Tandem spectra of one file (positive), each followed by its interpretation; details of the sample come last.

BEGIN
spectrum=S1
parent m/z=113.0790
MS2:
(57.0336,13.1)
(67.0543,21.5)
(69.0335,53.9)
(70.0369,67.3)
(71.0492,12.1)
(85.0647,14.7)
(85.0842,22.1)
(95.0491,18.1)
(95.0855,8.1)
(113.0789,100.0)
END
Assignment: Losses from the precursor: CO to 85.0842. Ion C6H10NO+, likely [M+H-H2O]+ of C6H11NO2; structure open. Class: Pyrrolidines. The selected precursor is its M+1 isotope peak. Retention time: 643 s.

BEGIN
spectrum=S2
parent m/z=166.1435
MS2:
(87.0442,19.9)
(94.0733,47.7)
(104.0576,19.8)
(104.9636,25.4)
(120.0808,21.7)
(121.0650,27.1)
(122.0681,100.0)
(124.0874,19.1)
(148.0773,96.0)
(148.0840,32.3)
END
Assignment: No confident formula. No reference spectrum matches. Retention time: 667 s.

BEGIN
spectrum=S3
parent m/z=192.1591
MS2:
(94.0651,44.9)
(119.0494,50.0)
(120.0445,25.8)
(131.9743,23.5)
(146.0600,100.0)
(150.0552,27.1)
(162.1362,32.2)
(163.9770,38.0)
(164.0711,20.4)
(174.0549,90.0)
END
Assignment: Tentative composition C9H22NO3+. This scan alone may not settle the call. Retention time: 704 s.

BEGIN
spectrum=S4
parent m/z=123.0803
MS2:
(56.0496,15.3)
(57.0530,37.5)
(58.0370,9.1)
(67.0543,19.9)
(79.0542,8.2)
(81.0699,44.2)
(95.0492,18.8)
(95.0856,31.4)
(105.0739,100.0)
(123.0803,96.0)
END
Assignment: Losses from the precursor: CO to 95.0856, C2H4 to 95.0492, C2H2O to 81.0699. Small ions: 95.0856 C7H11+, 95.0492 C6H7O+, 81.0699 C6H9+, 79.0542 C6H7+, 67.0543 C5H7+, 56.0496 C3H6N+. No confident formula. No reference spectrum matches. Retention time: 713 s.

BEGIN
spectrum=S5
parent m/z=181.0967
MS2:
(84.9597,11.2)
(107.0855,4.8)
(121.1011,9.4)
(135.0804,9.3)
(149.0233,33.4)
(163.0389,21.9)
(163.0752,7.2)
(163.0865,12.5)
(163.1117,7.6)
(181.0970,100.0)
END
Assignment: Losses from the precursor: H2O to 163.0865. Tentative composition C9H13N2O2+. Retention time: 726 s.

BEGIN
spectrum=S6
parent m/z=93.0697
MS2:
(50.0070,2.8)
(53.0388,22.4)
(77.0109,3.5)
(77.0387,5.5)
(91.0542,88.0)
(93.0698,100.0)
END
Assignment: The ion is C7H9+. Retention time: 742 s.

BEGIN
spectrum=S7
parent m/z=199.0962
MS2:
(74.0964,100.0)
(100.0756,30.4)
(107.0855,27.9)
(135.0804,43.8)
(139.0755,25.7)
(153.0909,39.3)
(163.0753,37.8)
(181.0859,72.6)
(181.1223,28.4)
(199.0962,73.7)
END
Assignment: Losses from the precursor: H2O to 181.0859, 2 H2O to 163.0753, CH2O2 to 153.0909, CH2O2 + H2O to 135.0804. Ion C10H15O4+, likely [M+H]+ of C10H14O4; structure open. Retention time: 753 s.

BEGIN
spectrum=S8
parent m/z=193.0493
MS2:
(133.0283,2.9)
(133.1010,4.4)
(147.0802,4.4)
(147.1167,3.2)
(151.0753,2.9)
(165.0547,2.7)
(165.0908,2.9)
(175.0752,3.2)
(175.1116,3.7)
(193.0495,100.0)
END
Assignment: Losses from the precursor: CO to 165.0547, C2H4O2 to 133.0283. Ion C10H9O4+, likely [M+H]+ of C10H8O4; structure open. Retention time: 767 s.

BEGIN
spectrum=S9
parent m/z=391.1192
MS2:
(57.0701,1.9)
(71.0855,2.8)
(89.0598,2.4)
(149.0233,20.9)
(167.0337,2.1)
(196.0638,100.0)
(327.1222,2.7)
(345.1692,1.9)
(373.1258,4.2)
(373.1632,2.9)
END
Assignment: Possibly a dimer of the ion at 196.0638. Candidate ion formulas, none certain: C14H24N4O5PS+ (84% of fragment height). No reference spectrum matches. Retention time: 784 s.

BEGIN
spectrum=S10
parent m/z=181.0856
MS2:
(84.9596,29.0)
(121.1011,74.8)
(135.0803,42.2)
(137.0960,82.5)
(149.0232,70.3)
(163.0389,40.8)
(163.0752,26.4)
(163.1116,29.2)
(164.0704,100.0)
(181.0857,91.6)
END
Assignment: Losses from the precursor: H2O to 163.0752, CO2 to 137.0960, CH2O2 to 135.0803. The ion is C10H13O3+. Retention time: 795 s.

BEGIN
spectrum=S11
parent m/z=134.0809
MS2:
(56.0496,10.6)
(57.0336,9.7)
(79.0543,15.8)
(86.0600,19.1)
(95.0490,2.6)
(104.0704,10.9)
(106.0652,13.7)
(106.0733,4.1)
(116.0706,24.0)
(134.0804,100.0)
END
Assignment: Losses from the precursor: H2O to 116.0706, CH2O to 104.0704. Small ions: 116.0706 C5H10NO2+, 104.0704 C4H10NO2+, 86.0600 C4H8NO+, 57.0336 C3H5O+, 56.0496 C3H6N+. No confident formula. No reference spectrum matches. Retention time: 799 s.

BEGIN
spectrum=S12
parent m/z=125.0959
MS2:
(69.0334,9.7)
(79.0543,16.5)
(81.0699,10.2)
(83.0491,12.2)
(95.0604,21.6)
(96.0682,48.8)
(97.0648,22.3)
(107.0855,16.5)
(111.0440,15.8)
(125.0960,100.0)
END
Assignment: Losses from the precursor: H2O to 107.0855, C2H4 to 97.0648, C3H6 to 83.0491, C2H6O to 79.0543. The ion is C8H13O+. Retention time: 799 s.

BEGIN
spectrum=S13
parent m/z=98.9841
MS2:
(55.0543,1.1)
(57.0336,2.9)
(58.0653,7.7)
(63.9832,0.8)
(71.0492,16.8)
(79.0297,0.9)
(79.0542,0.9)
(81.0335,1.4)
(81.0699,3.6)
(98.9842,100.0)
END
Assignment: No confident formula. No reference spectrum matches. Retention time: 801 s.

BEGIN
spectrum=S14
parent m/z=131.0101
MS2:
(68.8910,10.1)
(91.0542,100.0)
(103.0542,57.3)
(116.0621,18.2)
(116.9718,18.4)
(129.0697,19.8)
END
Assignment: No confident formula. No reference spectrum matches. Retention time: 802 s.

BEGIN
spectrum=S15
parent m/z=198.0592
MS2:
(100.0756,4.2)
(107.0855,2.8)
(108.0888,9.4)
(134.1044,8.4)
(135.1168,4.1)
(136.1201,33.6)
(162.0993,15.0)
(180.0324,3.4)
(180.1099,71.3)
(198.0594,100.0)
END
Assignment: Tentative composition C6H13FNO3S+. This spectrum alone may not be enough to confirm it. Retention time: 806 s.

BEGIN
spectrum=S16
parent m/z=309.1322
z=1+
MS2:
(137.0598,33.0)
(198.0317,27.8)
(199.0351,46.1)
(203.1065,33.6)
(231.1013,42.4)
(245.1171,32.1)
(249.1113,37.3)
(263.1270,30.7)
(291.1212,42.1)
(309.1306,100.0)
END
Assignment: Losses from the precursor: H2O to 291.1212, CH2O2 to 263.1270, C2H4O2 to 249.1113, CH2O2 + H2O to 245.1171. No confident formula. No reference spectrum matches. Retention time: 812 s.

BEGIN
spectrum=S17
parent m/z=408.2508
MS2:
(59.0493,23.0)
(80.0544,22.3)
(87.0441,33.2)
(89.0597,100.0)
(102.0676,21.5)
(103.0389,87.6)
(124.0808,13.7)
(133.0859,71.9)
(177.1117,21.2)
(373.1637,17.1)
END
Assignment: Small ions: 133.0859 C6H13O3+, 103.0389 C4H7O3+, 89.0597 C4H9O2+, 87.0441 C4H7O2+, 59.0493 C3H7O+. Possible markers: 133.0859 (polyethylene glycol unit), 89.0597 (polyethylene glycol unit). Candidate ion formulas, none certain: C19H39NO6P+ (70% of fragment height). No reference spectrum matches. Retention time: 827 s.

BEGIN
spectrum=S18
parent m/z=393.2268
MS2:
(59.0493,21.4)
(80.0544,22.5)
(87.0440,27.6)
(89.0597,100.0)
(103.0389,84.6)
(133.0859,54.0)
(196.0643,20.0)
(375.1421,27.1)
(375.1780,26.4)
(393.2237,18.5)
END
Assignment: Small ions: 133.0859 C6H13O3+, 103.0389 C4H7O3+, 89.0597 C4H9O2+, 87.0440 C4H7O2+, 59.0493 C3H7O+. Possible markers: 133.0859 (polyethylene glycol unit), 89.0597 (polyethylene glycol unit). No confident formula. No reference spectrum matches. Retention time: 828 s.

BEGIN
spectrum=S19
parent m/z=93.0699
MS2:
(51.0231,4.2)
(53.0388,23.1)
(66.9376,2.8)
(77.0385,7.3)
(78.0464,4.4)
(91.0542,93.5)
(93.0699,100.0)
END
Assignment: The ion is C7H9+. Retention time: 834 s.

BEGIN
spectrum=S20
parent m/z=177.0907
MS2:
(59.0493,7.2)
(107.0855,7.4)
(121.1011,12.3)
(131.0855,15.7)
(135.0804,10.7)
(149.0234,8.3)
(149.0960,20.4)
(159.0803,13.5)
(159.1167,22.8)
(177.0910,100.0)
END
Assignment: Losses from the precursor: H2O to 159.0803, CO to 149.0960, C2H2O to 135.0804, CH2O2 to 131.0855. The ion is C11H13O2+. Retention time: 850 s.

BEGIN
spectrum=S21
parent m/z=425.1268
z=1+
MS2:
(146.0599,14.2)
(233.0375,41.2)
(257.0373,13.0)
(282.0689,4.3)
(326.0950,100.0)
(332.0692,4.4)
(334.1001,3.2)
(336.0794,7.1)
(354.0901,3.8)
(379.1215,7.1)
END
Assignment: Tentative composition C21H21N4O4S+. Retention time: 851 s.

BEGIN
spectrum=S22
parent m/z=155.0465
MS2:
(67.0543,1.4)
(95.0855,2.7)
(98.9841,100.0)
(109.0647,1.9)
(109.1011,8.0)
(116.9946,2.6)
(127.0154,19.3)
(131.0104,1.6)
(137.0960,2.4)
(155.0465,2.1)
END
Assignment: Losses from the precursor: C2H4 to 127.0154, C4H8 to 98.9841. Tentative composition C4H12O4P+. Possibly formed in the source. Retention time: 855 s.

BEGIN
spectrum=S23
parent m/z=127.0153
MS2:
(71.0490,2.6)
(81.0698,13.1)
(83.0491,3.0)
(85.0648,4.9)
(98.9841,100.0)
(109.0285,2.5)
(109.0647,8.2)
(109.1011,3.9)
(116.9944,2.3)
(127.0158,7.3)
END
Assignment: Losses from the precursor: C2H4 to 98.9841. Likely Ethyl dihydrogen phosphate, CCOP(=O)(O)O (C2H7O4P, [M+H]+). Class: Organic phosphoric acids and derivatives. Retention time: 856 s.
Structure candidates for C2H7O4P [M+H]+, most likely first: Ethyl dihydrogen phosphate, CCOP(=O)(O)O (0.73) | not listed (0.27)

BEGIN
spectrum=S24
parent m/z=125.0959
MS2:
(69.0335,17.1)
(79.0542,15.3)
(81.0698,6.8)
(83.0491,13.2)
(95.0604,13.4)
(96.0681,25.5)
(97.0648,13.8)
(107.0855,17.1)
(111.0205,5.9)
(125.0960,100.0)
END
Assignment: Losses from the precursor: H2O to 107.0855, C2H4 to 97.0648, C2H6O to 79.0542, C4H8 to 69.0335. The ion is C8H13O+. Retention time: 860 s.

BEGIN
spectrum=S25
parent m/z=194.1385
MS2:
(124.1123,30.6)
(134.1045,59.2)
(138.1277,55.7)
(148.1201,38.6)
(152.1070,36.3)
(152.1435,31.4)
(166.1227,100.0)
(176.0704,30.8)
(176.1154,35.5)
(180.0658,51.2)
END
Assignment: The ion is C8H20NO4+. Another ion of the same compound would help confirm this. Retention time: 867 s.

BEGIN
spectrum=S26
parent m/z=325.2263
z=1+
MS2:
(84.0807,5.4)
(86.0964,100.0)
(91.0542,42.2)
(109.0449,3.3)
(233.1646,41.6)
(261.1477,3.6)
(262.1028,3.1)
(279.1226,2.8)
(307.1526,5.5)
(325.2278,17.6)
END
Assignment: Likely Denatonium, CC[N+](CC)(CC(=O)Nc1c(C)cccc1C)Cc1ccccc1 (C21H29N2O, [M]+). Class: Carboxylic acids and derivatives. Retention time: 867 s.
Structure candidates for C21H29N2O [M]+, most likely first: Denatonium, CC[N+](CC)(CC(=O)Nc1c(C)cccc1C)Cc1ccccc1 (0.87) | not listed (0.13)

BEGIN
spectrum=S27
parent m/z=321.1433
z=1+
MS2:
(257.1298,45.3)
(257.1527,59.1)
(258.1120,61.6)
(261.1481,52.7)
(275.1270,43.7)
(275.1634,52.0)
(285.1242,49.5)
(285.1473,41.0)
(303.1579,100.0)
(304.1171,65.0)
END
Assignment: Losses from the precursor: NH3 to 304.1171. No confident formula. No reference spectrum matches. Retention time: 874 s.

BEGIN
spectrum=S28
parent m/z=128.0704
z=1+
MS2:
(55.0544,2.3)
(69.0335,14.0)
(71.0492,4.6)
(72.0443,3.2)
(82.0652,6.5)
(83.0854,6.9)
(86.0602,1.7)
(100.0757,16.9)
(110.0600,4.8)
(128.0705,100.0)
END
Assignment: Losses from the precursor: H2O to 110.0600, CO to 100.0757, CH2O2 to 82.0652. Small ions: 110.0600 C6H8NO+, 100.0757 C5H10NO+, 86.0602 C4H8NO+, 82.0652 C5H8N+, 72.0443 C3H6NO+, 71.0492 C4H7O+, 69.0335 C4H5O+, 55.0544 C4H7+. No confident formula. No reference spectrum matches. Retention time: 876 s.

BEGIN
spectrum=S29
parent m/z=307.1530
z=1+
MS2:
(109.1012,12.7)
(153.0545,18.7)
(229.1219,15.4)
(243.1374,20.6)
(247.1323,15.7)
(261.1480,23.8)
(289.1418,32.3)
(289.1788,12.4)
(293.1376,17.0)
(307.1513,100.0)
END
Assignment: Losses from the precursor: H2O to 289.1418, CH2O2 to 261.1480, C2H4O2 to 247.1323, CH2O2 + H2O to 243.1374. Small ions: 153.0545 C8H9O3+, 109.1012 C8H13+. No confident formula. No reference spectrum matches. Retention time: 878 s.

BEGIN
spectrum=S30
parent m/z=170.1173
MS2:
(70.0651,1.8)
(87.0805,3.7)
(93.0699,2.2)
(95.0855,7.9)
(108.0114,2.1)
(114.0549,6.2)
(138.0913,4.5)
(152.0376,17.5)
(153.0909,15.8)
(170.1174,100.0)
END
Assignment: Losses from the precursor: NH3 to 153.0909, CH4O to 138.0913, C4H8 to 114.0549, C2H5NO2 to 95.0855. Ion C9H16NO2+, likely [M+H]+ of C9H15NO2; structure open. Retention time: 889 s.

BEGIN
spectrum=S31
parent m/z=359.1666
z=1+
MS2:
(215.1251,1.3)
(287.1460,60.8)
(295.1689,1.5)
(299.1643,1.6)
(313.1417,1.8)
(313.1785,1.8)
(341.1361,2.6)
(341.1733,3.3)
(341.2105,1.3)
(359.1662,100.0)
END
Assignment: Candidate ion formulas, none certain: C21H27O3S+ (73% of fragment height). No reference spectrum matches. Retention time: 896 s.

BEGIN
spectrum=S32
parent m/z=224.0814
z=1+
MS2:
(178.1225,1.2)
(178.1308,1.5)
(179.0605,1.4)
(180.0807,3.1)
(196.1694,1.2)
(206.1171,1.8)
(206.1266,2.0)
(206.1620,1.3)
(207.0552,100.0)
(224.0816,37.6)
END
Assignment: Losses from the precursor: NH3 to 207.0552. [M+H]+ of C13H9N3O; a weak lead is phenazine-1-carboxamide, NC(=O)c1cccc2nc3ccccc3nc12 or something close to it. Retention time: 933 s.
Structure candidates for C13H9N3O [M+H]+, most likely first: phenazine-1-carboxamide, NC(=O)c1cccc2nc3ccccc3nc12 (0.22) | not listed (0.78)

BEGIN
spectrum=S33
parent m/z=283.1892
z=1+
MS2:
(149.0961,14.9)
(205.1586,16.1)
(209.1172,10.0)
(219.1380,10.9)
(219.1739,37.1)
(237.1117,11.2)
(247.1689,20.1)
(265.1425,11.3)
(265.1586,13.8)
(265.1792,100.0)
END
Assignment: Losses from the precursor: H2O to 265.1792, 2 H2O to 247.1689, CH2O2 + H2O to 219.1739. Tentative composition C16H27O4+. Retention time: 939 s.

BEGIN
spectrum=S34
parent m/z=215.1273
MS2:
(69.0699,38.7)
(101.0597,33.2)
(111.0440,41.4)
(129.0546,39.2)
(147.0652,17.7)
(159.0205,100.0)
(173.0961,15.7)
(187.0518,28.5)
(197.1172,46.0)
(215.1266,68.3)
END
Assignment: Losses from the precursor: H2O to 197.1172, C5H8 to 147.0652, C6H10O4 to 69.0699. Tentative composition C11H19O4+. Retention time: 944 s.

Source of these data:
Instrument: Q Exactive HF
Setting: river, Luxembourg monitoring
Extract: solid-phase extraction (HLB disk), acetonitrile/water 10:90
Method: LC-HRMS Q Exactive HF, positive mode
Material: river surface water
Study: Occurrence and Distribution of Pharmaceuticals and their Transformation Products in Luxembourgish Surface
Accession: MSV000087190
